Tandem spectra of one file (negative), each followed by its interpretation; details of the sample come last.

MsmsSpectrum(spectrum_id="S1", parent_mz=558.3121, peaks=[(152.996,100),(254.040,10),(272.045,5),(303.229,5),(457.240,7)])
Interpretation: Ion formula probably C25H44N5O9-. The call may need more than this one scan. (p = 0.60). RT 3.5 min.
Fragment ions: 303.229: C15H31N2O4-

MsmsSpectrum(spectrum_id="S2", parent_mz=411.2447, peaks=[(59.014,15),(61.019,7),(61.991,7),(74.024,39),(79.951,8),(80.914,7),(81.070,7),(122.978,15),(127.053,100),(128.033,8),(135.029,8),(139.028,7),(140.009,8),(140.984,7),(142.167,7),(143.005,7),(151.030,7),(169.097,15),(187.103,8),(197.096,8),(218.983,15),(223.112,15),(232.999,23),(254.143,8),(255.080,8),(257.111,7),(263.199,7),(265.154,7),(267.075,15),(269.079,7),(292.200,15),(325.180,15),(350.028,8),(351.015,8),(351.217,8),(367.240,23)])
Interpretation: Fragments with one fitting formula: 74.024 C2H4NO2-, 59.014 C2H3O2-. Possible markers: 74.024 (glycinate). RT 3.5 min.

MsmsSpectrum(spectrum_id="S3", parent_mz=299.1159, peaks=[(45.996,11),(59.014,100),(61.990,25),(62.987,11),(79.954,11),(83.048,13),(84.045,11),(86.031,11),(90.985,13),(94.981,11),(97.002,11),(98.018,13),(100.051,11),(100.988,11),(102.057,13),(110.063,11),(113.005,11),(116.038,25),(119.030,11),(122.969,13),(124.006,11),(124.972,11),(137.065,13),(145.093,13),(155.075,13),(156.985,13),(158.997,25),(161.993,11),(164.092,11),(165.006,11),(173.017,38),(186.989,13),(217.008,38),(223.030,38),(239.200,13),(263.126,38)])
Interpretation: Mass differences fit C6H10O5 to 137.065. Fragments with one fitting formula: 110.063 C6H8NO-, 102.057 C4H8NO2-, 100.051 C3H6N3O-, 59.014 C2H3O2-. RT 3.5 min.

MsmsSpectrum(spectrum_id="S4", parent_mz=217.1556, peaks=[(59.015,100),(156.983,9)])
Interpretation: Fragments with one fitting formula: 59.015 C2H3O2-. The spectrum may be mixed. RT 3.5 min.

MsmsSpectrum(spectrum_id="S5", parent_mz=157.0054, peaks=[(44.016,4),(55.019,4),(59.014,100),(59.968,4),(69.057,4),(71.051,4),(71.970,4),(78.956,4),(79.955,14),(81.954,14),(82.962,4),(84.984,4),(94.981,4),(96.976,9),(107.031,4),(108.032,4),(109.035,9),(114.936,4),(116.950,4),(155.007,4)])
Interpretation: Tentative formulas, best first: C6H6O3P-, score 0.21. The spectrum may be mixed. RT 3.5 min.

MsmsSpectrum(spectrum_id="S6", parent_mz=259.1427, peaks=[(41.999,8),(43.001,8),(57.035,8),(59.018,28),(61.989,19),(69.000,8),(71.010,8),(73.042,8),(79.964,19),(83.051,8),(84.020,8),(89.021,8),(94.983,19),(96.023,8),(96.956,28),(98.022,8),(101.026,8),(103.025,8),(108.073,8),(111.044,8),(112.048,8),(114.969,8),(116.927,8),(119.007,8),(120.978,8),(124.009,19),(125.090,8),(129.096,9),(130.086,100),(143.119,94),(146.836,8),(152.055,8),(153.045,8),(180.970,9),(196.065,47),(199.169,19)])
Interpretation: Fragments with one fitting formula: 73.042 C2H5N2O-, 57.035 C3H5O-. RT 3.5 min.

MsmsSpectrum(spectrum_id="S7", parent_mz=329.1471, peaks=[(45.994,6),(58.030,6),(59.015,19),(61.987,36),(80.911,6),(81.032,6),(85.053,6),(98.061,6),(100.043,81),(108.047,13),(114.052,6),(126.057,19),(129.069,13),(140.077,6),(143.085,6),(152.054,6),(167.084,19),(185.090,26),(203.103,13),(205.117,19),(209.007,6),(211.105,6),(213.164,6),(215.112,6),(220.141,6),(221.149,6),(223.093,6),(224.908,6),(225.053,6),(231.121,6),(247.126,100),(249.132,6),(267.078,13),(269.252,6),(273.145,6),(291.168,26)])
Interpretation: Fragments with one fitting formula: 100.043 C4H6NO2-, 59.015 C2H3O2-, 58.030 C2H4NO-. RT 3.6 min.

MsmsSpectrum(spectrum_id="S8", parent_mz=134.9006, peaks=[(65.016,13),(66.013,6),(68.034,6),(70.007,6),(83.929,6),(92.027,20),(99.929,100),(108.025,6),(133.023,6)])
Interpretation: Likely inorganic or metal-containing ion. (p = 0.80) The spectrum may be mixed. RT 3.5 min.

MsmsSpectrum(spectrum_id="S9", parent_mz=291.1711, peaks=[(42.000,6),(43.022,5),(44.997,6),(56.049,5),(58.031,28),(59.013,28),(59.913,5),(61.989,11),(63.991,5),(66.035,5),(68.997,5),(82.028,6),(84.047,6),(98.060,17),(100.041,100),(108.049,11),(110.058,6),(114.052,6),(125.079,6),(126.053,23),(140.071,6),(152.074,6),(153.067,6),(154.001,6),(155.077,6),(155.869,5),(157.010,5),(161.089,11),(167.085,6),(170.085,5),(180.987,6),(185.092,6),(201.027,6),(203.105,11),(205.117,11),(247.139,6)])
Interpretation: Fragments with one fitting formula: 100.041 C4H6NO2-, 84.047 C4H6NO-, 59.013 C2H3O2-, 58.031 C2H4NO-. Tentative formulas, best first: C16H23N2O3-, score 0.40. RT 3.6 min.

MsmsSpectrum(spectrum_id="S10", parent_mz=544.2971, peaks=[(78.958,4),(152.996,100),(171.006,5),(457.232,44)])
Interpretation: Tentative formulas, best first: C27H48NO6P2-, score 0.35; C27H47NO8P-, score 0.21. RT 3.6 min.

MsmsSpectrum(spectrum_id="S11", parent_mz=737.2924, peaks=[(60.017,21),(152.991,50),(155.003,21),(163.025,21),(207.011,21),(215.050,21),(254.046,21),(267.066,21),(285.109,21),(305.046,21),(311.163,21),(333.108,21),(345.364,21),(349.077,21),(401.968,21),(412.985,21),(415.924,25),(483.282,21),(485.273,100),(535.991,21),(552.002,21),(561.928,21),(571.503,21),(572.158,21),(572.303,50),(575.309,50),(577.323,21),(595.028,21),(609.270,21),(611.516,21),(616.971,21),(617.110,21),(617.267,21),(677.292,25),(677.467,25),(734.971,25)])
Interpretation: Tentative formulas, best first: C39H49N2O8S2-, score 0.20. RT 3.6 min.

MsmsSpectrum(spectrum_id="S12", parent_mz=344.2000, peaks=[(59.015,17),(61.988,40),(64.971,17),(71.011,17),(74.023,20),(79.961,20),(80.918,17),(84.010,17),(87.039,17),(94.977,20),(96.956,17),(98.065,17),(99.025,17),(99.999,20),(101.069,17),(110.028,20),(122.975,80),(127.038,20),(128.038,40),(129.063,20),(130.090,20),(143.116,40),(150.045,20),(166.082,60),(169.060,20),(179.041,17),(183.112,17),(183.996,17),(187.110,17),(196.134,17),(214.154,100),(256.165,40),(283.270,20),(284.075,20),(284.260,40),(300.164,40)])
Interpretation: Fragments with one fitting formula: 130.090 C6H12NO2-, 84.010 C3H2NO2-, 59.015 C2H3O2-. RT 3.6 min.

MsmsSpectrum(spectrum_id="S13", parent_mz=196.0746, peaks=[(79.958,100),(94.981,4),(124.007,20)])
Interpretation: Tentative formulas, best first: C5H14N3O3S-, score 0.60. Top candidate: [M-H]- of C5H15N3O3S. RT 3.5 min.

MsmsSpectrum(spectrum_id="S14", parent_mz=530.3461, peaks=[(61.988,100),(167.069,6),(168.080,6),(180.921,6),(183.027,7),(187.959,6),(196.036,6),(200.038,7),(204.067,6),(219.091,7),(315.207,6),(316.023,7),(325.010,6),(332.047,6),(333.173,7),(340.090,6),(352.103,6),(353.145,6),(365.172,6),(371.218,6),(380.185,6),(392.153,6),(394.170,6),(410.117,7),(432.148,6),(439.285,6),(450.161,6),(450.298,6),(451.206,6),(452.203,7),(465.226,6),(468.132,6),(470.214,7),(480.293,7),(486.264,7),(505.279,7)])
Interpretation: Tentative formulas, best first: C31H48NO6-, score 0.16. RT 3.5 min.

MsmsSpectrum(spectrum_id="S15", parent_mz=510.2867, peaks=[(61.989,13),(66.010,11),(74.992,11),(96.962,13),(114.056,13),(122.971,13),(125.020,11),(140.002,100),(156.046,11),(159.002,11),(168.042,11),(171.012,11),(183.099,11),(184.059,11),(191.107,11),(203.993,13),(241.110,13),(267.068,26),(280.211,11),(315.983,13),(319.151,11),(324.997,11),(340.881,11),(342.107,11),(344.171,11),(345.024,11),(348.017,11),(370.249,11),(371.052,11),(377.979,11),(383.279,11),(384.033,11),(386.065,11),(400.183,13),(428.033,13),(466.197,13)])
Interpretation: Tentative formulas, best first: C27H44NO6S-, score 0.22. RT 3.5 min.

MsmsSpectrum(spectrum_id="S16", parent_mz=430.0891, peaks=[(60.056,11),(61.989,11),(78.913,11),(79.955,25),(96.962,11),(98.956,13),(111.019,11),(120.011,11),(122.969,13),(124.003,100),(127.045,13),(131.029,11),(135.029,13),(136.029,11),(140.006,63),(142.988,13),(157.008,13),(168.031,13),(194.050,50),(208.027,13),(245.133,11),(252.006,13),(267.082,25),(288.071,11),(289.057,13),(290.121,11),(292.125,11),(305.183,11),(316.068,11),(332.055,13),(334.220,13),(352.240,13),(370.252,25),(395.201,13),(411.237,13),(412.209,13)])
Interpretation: Fragments with one fitting formula: 111.019 C4H3N2O2-. Tentative formulas, best first: C20H20N3O4S2-, score 0.11. RT 3.5 min.

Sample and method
Sample origin: Haliotis discus hannai
Mass spectrometer: ABI Sciex 5600 TripleTOF
Preparation in this study: Hepatopancreas of three pooled abalones ground in liquid nitrogen, extracted with methanol:acetonitrile:water 2:2:1, dried and reconstituted; HILIC UHPLC (BEH Amide) on TripleTOF 6600, positive and negative mode.
Run details: material: hepatopancreas; method: negative ion mode, HILIC; treatment: 31 °C acute heat for 3 hours; acclimation: 30 °C for 62 days; heat exposure: group H exposure to 31°C for 3hours
Data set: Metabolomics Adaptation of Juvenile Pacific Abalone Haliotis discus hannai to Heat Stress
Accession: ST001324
